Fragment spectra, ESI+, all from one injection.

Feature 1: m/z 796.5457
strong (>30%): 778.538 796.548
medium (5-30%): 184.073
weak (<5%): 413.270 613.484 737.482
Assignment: Tentatively the lipid PC 34:2;O (C42H80NO9P, [M+Na]+). Another ion of the same compound would help confirm this. Confidence 0.70. tR 4.1 min.
Fragment ions: 778.538 C42H78NNaO8P+ | 796.548 C42H80NNaO9P+ (precursor)

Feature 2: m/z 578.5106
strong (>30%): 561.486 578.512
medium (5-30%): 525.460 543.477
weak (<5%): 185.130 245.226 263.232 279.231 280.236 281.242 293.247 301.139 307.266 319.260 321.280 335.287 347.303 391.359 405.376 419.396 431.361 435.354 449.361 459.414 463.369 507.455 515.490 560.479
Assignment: Ion C36H68NO4+, likely [M+NH4]+ of C36H64O4; structure open. Confidence 0.87. tR 4.4 min.
Fragment ions: 543.477 C36H63O3+ | 561.486 C36H65O4+ | 578.512 C36H68NO4+ (precursor)
Possible structures for C36H64O4 [M+NH4]+ (probability): CCCCCCC1C=CC(CCCCCCCC(=O)O)C(C=CCCCCCCCC(=O)O)C1CCCCCC (30%) | CCCCCC=CCC1C(CCCCCC)C=CC(CCCCCCCC(=O)O)C1CCCCCCCC(=O)O (13%) | CCCCCC1C=CC(CCCCCCCCC(=O)O)C(C=CCCCCCCCCC(=O)O)C1CCCCC (9%) | something else (48%)

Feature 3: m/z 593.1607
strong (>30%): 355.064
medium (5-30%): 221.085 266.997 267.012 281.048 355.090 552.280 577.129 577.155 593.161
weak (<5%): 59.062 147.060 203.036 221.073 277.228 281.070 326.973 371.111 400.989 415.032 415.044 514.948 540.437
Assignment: Likely siloxane background ion. Confidence 0.95. tR 3.9 min.

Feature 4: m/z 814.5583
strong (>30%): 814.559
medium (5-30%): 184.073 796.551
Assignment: Ion C44H81NO10P+, likely [M+H]+ of C44H80NO10P; structure open. Confidence 0.95. tR 3.9 min.
Fragment ions: 184.073 C5H15NO4P+ | 796.551 C44H79NO9P+ | 814.559 C44H81NO10P+ (precursor)

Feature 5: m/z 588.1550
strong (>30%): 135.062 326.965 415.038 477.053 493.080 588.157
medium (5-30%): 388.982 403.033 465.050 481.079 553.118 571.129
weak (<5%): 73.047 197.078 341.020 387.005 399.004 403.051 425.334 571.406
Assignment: Mass differences fit NH3 to 571.129, H2O + NH3 to 553.118. tR 3.7 min.

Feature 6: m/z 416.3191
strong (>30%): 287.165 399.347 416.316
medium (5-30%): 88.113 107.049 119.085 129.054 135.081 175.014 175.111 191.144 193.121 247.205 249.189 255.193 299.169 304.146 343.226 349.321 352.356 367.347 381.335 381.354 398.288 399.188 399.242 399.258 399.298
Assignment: Ion formula probably C26H42NO3+. tR 4.4 min.

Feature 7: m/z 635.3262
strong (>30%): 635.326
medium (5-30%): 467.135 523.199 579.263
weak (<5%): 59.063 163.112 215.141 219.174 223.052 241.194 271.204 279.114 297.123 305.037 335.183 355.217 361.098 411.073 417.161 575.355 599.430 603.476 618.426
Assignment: Ranked ion formulas (unconfirmed): C34H53O7P2+, score 0.12. Mass differences fit C4H8 to 579.263. Fragments with one fitting formula: 163.112 C11H15O+. tR 3.7 min.

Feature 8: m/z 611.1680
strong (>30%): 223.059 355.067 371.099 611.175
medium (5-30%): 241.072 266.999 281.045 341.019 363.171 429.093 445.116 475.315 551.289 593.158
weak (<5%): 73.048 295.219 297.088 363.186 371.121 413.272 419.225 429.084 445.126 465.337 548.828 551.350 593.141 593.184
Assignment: Likely siloxane background ion. Confidence 0.95. tR 3.9 min.

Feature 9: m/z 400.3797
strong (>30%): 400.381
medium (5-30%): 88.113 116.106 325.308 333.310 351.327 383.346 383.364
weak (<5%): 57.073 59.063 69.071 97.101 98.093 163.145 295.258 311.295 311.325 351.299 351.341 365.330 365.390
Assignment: Fragments with one fitting formula: 97.101 C7H13+, 88.113 C5H14N+. tR 4.3 min.

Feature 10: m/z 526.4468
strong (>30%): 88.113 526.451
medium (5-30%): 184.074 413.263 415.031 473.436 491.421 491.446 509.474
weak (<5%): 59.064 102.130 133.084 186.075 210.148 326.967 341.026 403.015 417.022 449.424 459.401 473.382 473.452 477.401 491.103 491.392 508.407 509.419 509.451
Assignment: Mass differences fit NH3 to 509.419. Fragments with one fitting formula: 88.113 C5H14N+. tR 4.0 min.

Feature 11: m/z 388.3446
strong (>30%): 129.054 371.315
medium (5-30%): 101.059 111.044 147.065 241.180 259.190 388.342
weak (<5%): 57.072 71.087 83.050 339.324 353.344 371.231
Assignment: [M+NH4]+ of C22H42O4, probably Di(2-ethylhexyl) adipate, CCCCC(CC)COC(=O)CCCCC(=O)OCC(CC)CCCC. Confidence 0.85. tR 4.1 min.
Fragment ions: 101.059 C5H9O2+ | 111.044 C6H7O2+ | 129.054 C6H9O3+ | 147.065 C6H11O4+ | 259.190 C14H27O4+ | 371.315 C22H43O4+ | 388.342 C22H46NO4+ (precursor)
Possible structures for C22H42O4 [M+NH4]+ (probability): Di(2-ethylhexyl) adipate, CCCCC(CC)COC(=O)CCCCC(=O)OCC(CC)CCCC (85%) | Dioctyl adipate, CCCCCCCCOC(=O)CCCCC(=O)OCCCCCCCC (7%) | something else (8%)

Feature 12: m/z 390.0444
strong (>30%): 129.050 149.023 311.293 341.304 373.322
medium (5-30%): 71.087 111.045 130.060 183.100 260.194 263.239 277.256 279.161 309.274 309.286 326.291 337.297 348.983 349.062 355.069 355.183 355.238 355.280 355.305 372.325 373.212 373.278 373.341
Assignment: Fragments with one fitting formula: 111.045 C6H7O2+, 71.087 C5H11+. tR 4.1 min.

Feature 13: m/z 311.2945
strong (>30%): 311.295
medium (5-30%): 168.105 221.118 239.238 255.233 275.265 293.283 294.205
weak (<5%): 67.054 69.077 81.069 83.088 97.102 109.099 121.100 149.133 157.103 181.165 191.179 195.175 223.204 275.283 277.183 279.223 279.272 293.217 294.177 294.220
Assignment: Ion formula probably C20H39O2+. tR 3.9 min.

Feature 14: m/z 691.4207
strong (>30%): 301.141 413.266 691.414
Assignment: Ion formula probably C40H60NaO8+. A better scan would help confirm this. Confidence 0.87. tR 3.8 min.
Fragment ions: 301.141 C16H22NaO4+ | 691.414 C40H60NaO8+ (precursor)

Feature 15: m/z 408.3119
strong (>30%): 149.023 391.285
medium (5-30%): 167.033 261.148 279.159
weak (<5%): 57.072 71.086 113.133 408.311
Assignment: Ion C24H42NO4+, likely [M+NH4]+ of C24H38O4; structure open. Class: Benzene and substituted derivatives. Confidence 0.87. tR 4.1 min.
Fragment ions: 149.023 C8H5O3+ | 167.033 C8H7O4+ | 279.159 C16H23O4+ | 391.285 C24H39O4+ | 408.311 C24H42NO4+ (precursor)
Possible structures for C24H38O4 [M+NH4]+ (probability): Bis(2-ethylhexyl) terephthalate, CCCCC(CC)COC(=O)c1ccc(C(=O)OCC(CC)CCCC)cc1 (30%) | bis(2-ethylhexyl) benzene-1,3-dicarboxylate, CCCCC(CC)COC(=O)c1cccc(C(=O)OCC(CC)CCCC)c1 (9%) | dioctyl benzene-1,4-dicarboxylate, CCCCCCCCOC(=O)c1ccc(C(=O)OCCCCCCCC)cc1 (6%) | bis(6-methylheptyl) benzene-1,3-dicarboxylate, CC(C)CCCCCOC(=O)c1cccc(C(=O)OCCCCCC(C)C)c1 (4%) | dioctyl benzene-1,3-dicarboxylate, CCCCCCCCOC(=O)c1cccc(C(=O)OCCCCCCCC)c1 (4%) | something else (47%)

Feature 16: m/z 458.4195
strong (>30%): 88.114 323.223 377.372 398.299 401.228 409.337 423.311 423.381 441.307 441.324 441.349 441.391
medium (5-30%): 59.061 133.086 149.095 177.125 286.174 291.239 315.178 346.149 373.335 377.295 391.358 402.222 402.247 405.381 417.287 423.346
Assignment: Mass differences fit NH3 to 441.391, H2O + NH3 to 423.381. Fragments with one fitting formula: 133.086 C6H13O3+, 59.061 C2H7N2+. tR 3.7 min.

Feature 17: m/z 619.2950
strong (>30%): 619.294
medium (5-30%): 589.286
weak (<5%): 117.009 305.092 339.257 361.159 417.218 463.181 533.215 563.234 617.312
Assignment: Mass differences fit CH2O to 589.286, C4H8 to 563.234. tR 4.3 min.

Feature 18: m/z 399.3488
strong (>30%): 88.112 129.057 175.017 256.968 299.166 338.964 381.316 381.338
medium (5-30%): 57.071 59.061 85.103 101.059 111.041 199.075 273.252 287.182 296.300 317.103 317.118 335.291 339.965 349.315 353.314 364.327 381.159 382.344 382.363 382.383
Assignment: Mass differences fit H2O to 381.338. Fragments with one fitting formula: 88.112 C5H14N+, 59.061 C2H7N2+. tR 4.0 min.

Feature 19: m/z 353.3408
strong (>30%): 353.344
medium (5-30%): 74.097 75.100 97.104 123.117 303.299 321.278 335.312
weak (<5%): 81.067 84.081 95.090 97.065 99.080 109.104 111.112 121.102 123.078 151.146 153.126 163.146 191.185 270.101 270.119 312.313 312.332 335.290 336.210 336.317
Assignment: Fragments with one fitting formula: 123.117 C9H15+, 84.081 C5H10N+, 74.097 C4H12N+. tR 4.0 min.

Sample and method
Method: positive mode
Run type: pooled QC
Data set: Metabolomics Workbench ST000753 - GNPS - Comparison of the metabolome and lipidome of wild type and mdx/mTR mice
Keywords: Metabolomics Workbench, ST000753, MS analysis
MassIVE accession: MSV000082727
